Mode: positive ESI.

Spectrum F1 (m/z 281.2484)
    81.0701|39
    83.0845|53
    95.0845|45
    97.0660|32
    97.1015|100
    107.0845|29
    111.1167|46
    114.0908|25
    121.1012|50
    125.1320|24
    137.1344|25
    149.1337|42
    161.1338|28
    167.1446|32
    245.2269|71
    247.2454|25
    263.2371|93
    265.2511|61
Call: Composition C18H33O2+; not identified further. Retention time: 569 s.

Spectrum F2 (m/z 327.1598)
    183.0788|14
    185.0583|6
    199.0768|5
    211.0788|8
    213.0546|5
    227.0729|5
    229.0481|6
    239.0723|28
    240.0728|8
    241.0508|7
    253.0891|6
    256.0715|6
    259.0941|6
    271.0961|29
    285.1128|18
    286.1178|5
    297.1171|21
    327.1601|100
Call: Composition C20H23O4+; not identified further. This scan alone may not settle the call. Retention time: 569 s.

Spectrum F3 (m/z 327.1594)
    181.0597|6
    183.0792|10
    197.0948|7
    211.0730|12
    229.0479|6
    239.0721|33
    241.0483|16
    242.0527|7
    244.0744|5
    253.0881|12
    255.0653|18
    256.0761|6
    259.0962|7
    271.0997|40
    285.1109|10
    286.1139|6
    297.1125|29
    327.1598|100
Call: Composition C20H23O4+; not identified further. This scan alone may not settle the call. Retention time: 570 s.

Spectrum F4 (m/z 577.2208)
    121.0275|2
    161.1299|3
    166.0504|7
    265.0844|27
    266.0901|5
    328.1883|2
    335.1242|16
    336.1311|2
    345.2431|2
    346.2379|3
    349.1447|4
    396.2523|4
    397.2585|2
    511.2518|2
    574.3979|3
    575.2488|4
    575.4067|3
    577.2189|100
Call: Ion C34H34NaO7+, likely [M+Na]+ of C34H34O7; structure open. Likely class: Coumarins and derivatives. This scan alone may not settle the call. Estimated probability 0.92. Retention time: 571 s.
Peaks: 577.2189 precursor; 349.1447 C22H21O4+; 335.1242 C19H20NaO4+; 265.0844 C15H14NaO3+; 121.0275 C7H5O2+
Structure candidates for C34H34O7 [M+Na]+, most likely first: C=CC(C)(C)c1c2c3c(c4ccc(=O)oc14)OC(C)(C=Cc1c(OC)ccc4ccc(=O)oc14)CC3CC(C)(C)O2: 0.11; C=CC(C)(C)c1c2c3c(c4ccc(=O)oc14)OC(C)(C=Cc1cc4ccc(=O)oc4cc1OC)CC3CC(C)(C)O2 (in silico): 0.06; something else: 0.83

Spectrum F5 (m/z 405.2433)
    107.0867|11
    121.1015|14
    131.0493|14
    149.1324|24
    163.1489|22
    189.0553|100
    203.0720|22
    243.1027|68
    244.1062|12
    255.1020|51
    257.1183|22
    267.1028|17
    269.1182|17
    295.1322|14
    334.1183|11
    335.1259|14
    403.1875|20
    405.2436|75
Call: By mass alone: 149.1324 C11H17+, 121.1015 C9H13+. No confident formula. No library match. Retention time: 572 s.

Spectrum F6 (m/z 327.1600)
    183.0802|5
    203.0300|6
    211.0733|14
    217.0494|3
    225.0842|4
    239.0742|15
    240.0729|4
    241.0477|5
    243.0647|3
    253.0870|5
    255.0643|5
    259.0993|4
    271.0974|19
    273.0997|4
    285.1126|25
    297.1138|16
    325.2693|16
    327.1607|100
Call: Composition C20H23O4+; not identified further. This scan alone may not settle the call. Retention time: 572 s.

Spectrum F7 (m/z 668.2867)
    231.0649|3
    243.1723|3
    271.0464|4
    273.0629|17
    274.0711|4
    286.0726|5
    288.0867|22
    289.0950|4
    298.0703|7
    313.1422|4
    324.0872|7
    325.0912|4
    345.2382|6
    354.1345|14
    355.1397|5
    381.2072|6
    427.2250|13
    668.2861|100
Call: Tentatively C=CC(C)(C)c1cc2c(O)c3c(c(C(C)(C)C=C)c2oc1=O)OC(C)(C)CC3c1c(OC)cc(O)c2c(=O)c3ccc(O)c(OC)c3[nH]c12 or a related isomer (C39H41NO9, [M+H]+). Likely class: Quinolines and derivatives. Estimated probability 0.51. Retention time: 573 s.
Peaks: 668.2861 precursor; 427.2250 C29H31O3+; 381.2072 C24H29O4+; 354.1345 C20H20NO5+; 325.0912 C15H17O8+; 324.0872 C18H14NO5+; 313.1422 C19H21O4+; 298.0703 C16H12NO5+; 289.0950 C15H15NO5+•; 288.0867 C15H14NO5+; 274.0711 C14H12NO5+; 273.0629 C14H11NO5+•; 271.0464 C14H9NO5+•; 231.0649 C13H11O4+
Structure candidates for C39H41NO9 [M+H]+, most likely first: C=CC(C)(C)c1cc2c(O)c3c(c(C(C)(C)C=C)c2oc1=O)OC(C)(C)CC3c1c(OC)cc(O)c2c(=O)c3ccc(O)c(OC)c3[nH]c12: 0.26; something else: 0.74

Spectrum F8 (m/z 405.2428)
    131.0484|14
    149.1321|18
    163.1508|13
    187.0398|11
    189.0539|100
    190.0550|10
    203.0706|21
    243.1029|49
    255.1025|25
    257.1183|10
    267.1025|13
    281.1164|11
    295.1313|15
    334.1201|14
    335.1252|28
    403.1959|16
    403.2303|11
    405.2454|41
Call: By mass alone: 149.1321 C11H17+. No confident formula. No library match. Retention time: 574 s.

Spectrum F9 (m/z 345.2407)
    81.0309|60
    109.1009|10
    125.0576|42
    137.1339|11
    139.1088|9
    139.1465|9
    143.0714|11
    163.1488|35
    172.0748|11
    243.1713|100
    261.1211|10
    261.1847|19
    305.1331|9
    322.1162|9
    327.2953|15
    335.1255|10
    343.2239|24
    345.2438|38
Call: Composition C22H33O3+; not identified further. Possibly formed in the source. Much of the strong signal is not assigned to this ion. Retention time: 574 s.

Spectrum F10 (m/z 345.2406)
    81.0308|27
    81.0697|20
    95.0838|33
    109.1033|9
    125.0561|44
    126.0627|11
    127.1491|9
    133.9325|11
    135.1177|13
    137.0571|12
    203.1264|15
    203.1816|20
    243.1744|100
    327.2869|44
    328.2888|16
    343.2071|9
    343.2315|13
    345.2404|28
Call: Composition C22H33O3+; not identified further. Possibly formed in the source. Much of the strong signal is not assigned to this ion. Retention time: 575 s.

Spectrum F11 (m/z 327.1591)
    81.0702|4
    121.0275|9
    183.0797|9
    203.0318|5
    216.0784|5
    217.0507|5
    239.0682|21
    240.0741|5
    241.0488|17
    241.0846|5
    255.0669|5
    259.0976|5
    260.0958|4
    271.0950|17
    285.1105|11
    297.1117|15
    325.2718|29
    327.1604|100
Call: Ion C20H23O4+, likely [M+H]+ of C20H22O4; structure open. Retention time: 576 s.

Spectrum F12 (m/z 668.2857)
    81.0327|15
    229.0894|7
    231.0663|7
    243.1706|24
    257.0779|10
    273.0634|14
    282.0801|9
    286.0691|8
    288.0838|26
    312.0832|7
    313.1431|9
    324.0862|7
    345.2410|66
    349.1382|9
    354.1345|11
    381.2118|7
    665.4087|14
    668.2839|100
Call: Ion C39H42NO9+, likely [M+H]+ of C39H41NO9; structure open. Likely class: Quinolines and derivatives. This scan alone may not settle the call. Estimated probability 0.91. Retention time: 577 s.
Peaks: 668.2839 precursor; 354.1345 C20H20NO5+; 349.1382 C14H23NO9+•; 345.2410 C22H33O3+; 324.0862 C18H14NO5+; 313.1431 C19H21O4+; 312.0832 C14H16O8+•; 288.0838 C12H16O8+•; 286.0691 C12H14O8+•; 273.0634 C14H11NO5+•; 229.0894 C17H11N+•; 81.0327 C5H5O+
Structure candidates for C39H41NO9 [M+H]+, most likely first: C=CC(C)(C)c1cc2c(O)c3c(c(C(C)(C)C=C)c2oc1=O)OC(C)(C)CC3c1c(OC)cc(O)c2c(=O)c3ccc(O)c(OC)c3[nH]c12: 0.23; something else: 0.77

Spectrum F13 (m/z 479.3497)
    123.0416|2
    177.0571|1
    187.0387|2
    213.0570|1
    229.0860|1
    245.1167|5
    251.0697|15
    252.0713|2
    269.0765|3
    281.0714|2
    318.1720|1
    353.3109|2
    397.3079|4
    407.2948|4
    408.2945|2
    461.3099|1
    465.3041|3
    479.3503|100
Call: Best ion formula, uncertain: C30H48NaO3+. Retention time: 578 s.

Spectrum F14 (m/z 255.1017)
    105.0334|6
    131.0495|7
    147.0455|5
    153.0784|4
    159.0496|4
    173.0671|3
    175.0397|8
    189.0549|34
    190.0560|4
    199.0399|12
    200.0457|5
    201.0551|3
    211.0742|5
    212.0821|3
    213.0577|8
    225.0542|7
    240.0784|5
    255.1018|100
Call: Composition C16H15O3+; not identified further. This scan alone may not settle the call. Estimated probability 0.97. Retention time: 584 s.
Peaks: 255.1018 precursor; 240.0784 C15H12O3+•; 225.0542 C14H9O3+; 201.0551 C12H9O3+; 189.0549 C11H9O3+; 175.0397 C10H7O3+; 131.0495 C9H7O+; 105.0334 C7H5O+
Structure candidates for C16H14O3 [M+H]+, most likely first: 3-(alpha,alpha-dimethylallyl)psoralen, C=CC(C)(C)c1cc2cc3ccoc3cc2oc1=O: 0.09; 6-(2,2-dimethylcyclopropyl)furo[3,2-g]chromen-7-one, CC1(C)CC1c1cc2cc3ccoc3cc2oc1=O: 0.04; something else: 0.87

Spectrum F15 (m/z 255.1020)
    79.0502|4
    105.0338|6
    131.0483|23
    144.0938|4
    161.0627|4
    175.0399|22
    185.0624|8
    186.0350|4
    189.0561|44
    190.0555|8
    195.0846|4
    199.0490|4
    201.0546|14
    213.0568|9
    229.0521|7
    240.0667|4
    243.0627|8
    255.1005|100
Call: Best ion formula, uncertain: C16H15O3+. Retention time: 585 s.

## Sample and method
Organism or sample type: Citrus sinensis
MS platform: maXis 4G
Preparation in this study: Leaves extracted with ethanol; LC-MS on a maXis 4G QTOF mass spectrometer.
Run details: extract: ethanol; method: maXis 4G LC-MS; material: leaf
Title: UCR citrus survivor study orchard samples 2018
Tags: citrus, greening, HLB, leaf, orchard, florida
